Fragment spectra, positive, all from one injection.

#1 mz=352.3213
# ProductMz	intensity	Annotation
57.0708	0.398	C4H9+
67.0551	0.603	C5H7+
81.0706	0.977	C6H9+
83.0862	0.307	C6H11+
95.0862	0.981	C7H11+
97.1016	0.206	C7H13+
109.1017	0.689	C8H13+
123.1169	0.301	C9H15+
317.2853	0.275	C22H37O+ loss of H2O + NH3
335.2951	1.000	C22H39O2+ loss of NH3
Result: A weak lead: FA 22:3, C22H38O2, [M+NH4]+. (p = 0.51). RT 349 s.

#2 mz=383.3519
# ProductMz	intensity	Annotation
67.0550	0.229	C5H7+
69.0707	0.511	C5H9+
81.0705	0.657	C6H9+
83.0862	0.601	C6H11+
95.0862	1.000	C7H11+
97.1018	0.529	C7H13+
109.1017	0.760	C8H13+
111.1172	0.244	C8H15+
123.1170	0.279	C9H15+
347.3316	0.230	C24H43O+ loss of 2 H2O
Result: Ion C24H47O3+, likely [M+H]+ of C24H46O3; structure open. (p = 0.82). RT 530 s.

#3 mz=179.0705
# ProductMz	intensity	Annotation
55.9352	0.058
88.9690	0.035
95.0862	0.034	C7H11+ loss of C3O3
102.9488	0.030
128.9511	0.165
133.0651	0.355	C9H9O+ loss of CH2O2
146.9617	0.179
155.9750	0.122
161.0600	0.313	C10H9O2+ loss of H2O
179.0707	1.000	precursor
Result: Ion C10H11O3+, likely [M+H]+ of C10H10O3; structure open. (p = 0.76). RT 327 s.

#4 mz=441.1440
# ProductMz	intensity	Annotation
85.0291	0.092	C4H5O2+
94.0659	0.251	C6H8N+
108.0450	0.380	C6H6NO+
124.0395	0.141	C6H6NO2+
124.0874	0.461	C6H10N3+ (piece *Nc1nc(C)cc(C)n1)
204.0441	0.825	C6H10N3O3S+
254.1026	0.116	C12H16NO5+ (piece *c1ccc(NC2OC(CO)C(O)C(O)C2O)cc1)
279.0922	0.127	C12H15N4O2S+ (piece *Nc1ccc(S(=O)(=O)Nc2nc(C)cc(C)n2)cc1)
318.0643	0.084	C10H14N4O6S+•
441.1447	1.000	precursor
Result: [M+H]+ of C18H24N4O7S, probably Cc1cc(C)nc(NS(=O)(=O)c2ccc(NC3OC(CO)C(O)C(O)C3O)cc2)n1. Likely class: Benzene and substituted derivatives. (p = 0.73). RT 44 s.
Possible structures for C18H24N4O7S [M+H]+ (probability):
  0.73 Cc1cc(C)nc(NS(=O)(=O)c2ccc(NC3OC(CO)C(O)C(O)C3O)cc2)n1
  0.27 none of these

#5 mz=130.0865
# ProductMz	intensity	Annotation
74.0972	0.043	C4H12N+ loss of C2O2
84.0451	1.000	C4H6NO+ loss of C2H6O
84.0814	0.665	C5H10N+ loss of CH2O2
85.0290	0.053	C4H5O2+ loss of C2H7N
130.0866	0.226	precursor
Result: Tentatively Pipecolic acid, O=C(O)C1CCCCN1 (C6H11NO2, [M+H]+). Likely class: Carboxylic acids and derivatives. (p = 0.69). RT 17 s.
Possible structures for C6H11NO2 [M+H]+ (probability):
  0.69 Pipecolic acid, O=C(O)C1CCCCN1
  0.31 none of these

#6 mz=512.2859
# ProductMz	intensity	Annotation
85.0290	0.050	C4H5O2+
107.0860	0.059	C8H11+
109.1018	0.047	C8H13+
121.1016	0.191	C9H13+
147.1171	0.053	C11H15+
255.2110	0.312	C19H27+
273.2215	0.246	C19H29O+
283.2062	0.046	C20H27O+
301.2165	0.217	C20H29O2+
319.2272	1.000	C20H31O3+
Result: Ion C26H42NO9+, likely [M+NH4]+ of C26H38O9; structure open. (p = 0.88). RT 287 s.

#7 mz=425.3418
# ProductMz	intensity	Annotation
95.0862	0.052	C7H11+
149.0963	1.000	C10H13O+
175.1121	0.080	C12H15O+
189.1277	0.286	C13H17O+
203.1433	0.063	C14H19O+
425.3417	0.114	precursor
Result: Tentatively alpha-Tocotrienol, CC(C)=CCCC(C)=CCCC(C)=CCCC1(C)CCc2c(C)c(O)c(C)c(C)c2O1 (C29H44O2, [M+H]+). Likely class: Prenol lipids. (p = 0.63). RT 369 s.
Possible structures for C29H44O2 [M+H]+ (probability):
  0.63 alpha-Tocotrienol, CC(C)=CCCC(C)=CCCC(C)=CCCC1(C)CCc2c(C)c(O)c(C)c(C)c2O1
  0.37 none of these

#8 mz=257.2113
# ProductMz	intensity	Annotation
69.0707	0.325	C5H9+
81.0706	0.607	C6H9+
83.0863	0.454	C6H11+
95.0862	1.000	C7H11+
97.1018	0.410	C7H13+
109.1017	0.543	C8H13+
117.0702	0.322	C9H9+
121.1017	0.265	C9H13+
131.0858	0.423	C10H11+
157.1015	0.259
Result: Ion C15H29O3+, likely [M+H]+ of C15H28O3; structure open. (p = 0.78). RT 355 s.

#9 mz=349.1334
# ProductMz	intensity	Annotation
106.0656	0.630	C7H8N+
108.0451	0.185	C6H6NO+
124.0872	0.533	C6H10N3+
162.0915	0.236	C10H12NO+
164.1073	0.398	C10H14NO+
178.0865	0.825	C10H12NO2+
204.0441	0.719	C6H10N3O3S+
226.0537	0.362	C10H12NO3S+
291.0905	0.127
349.1328	1.000	precursor
Result: Tentatively Cc1cc(C)nc(NS(=O)(=O)c2ccc(NC(=O)C(C)C)cc2)n1 or a related isomer (C16H20N4O3S, [M+H]+). Likely class: Benzene and substituted derivatives. (p = 0.51). RT 212 s.

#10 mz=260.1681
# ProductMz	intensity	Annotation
56.0503	0.151	C3H6N+
69.0708	0.310	C5H9+
81.0706	0.122	C6H9+
83.0863	0.216	C6H11+
88.0222	0.142	C3H6NS+
90.0379	0.281	C3H8NS+
142.1594	0.279	C9H20N+
173.1363	0.192	C10H21S+ loss of C3H5NO2
214.1633	0.562	C12H24NS+ loss of CH2O2
260.1680	1.000	precursor
Result: Ion C13H26NO2S+, likely [M+H]+ of C13H25NO2S; structure open. Likely class: Carboxylic acids and derivatives. (p = 0.86). RT 264 s.
Possible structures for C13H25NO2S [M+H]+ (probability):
  0.08 CCCCCCCCC1NC(C(=O)O)CCS1 (in silico)
  0.07 CCCCCCC=CCNC(CCS)C(=O)O (in silico)
  0.85 none of these

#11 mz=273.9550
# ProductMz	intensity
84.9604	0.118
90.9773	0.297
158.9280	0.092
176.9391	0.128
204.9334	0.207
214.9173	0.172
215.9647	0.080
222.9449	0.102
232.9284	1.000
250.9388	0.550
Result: Likely inorganic or metal-containing ion. (p = 0.80). RT 15 s.

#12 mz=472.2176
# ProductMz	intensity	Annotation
141.0186	0.064	C6H5O4+
165.0912	1.000	C10H13O2+
261.1486	0.132	C16H21O3+
279.1594	0.164	C16H23O4+
Result: [M+NH4]+ of C22H30O10; probably alpha-CEHC glucuronide, Cc1c(C)c2c(c(C)c1OC1OC(C(=O)O)C(O)C(O)C1O)CCC(C)(CCC(=O)O)O2 or a near isomer. Likely class: Organooxygen compounds. (p = 0.86). RT 220 s.
Possible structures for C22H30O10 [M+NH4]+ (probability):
  0.36 alpha-CEHC glucuronide, Cc1c(C)c2c(c(C)c1OC1OC(C(=O)O)C(O)C(O)C1O)CCC(C)(CCC(=O)O)O2
  0.64 none of these

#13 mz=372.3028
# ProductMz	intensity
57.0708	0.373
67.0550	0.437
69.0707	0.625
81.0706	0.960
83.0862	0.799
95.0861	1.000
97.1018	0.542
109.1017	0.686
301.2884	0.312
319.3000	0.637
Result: Low-mass fragments fit 109.1017 C8H13+, 97.1018 C7H13+, 95.0861 C7H11+, 83.0862 C6H11+, 81.0706 C6H9+, 69.0707 C5H9+, 67.0550 C5H7+. Ranked ion formulas (unconfirmed): C21H43NO2P+ 0.09. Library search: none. RT 463 s.

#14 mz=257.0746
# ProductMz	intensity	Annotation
108.0451	0.067	C6H6NO+
125.0714	0.156	C6H9N2O+
140.0684	0.054	C5H11NNaO2+
194.0052	0.068
203.0103	0.241
212.0164	0.147	C6H7NNaO6+ loss of C2H7N
227.0641	0.054	C7H12N2NaO5+ loss of CH2O
239.0641	0.506	C8H12N2NaO5+ loss of H2O
240.0874	0.108
257.0749	1.000	precursor
Result: Tentatively Ethylenediaminetriacetic acid, O=C(O)CNCCN(CC(=O)O)CC(=O)O (C8H14N2O6, [M+Na]+). Likely class: Carboxylic acids and derivatives. Another ion of the same compound would help confirm this. (p = 0.66). RT 27 s.

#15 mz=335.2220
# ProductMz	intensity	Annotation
95.0861	0.208	C7H11+
109.1016	0.131	C8H13+
147.1168	0.123	C11H15+
173.1322	0.118	C13H17+
229.1953	0.351	C17H25+
253.1953	0.308	C19H25+ loss of CH6O4
271.2058	1.000	C19H27O+ loss of CH2O2 + H2O
299.2005	0.525
317.2116	0.229	C20H29O3+ loss of H2O
335.2220	0.663	precursor
Result: Ion C20H31O4+, likely [M+H]+ of C20H30O4; structure open. (p = 0.80). RT 218 s.
Possible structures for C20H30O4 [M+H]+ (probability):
  0.17 C=CC1(C)CC(O)C2(CCC3C(C)(C(=O)O)CCCC3(C)C2=O)C1
  0.83 none of these

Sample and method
Organism or sample type: Homo sapiens
MS platform: Q Exactive
Extract: methanol-water (4:1)
Clinical group: Alzheimer's disease or chronic illness
Material: blood plasma
Method: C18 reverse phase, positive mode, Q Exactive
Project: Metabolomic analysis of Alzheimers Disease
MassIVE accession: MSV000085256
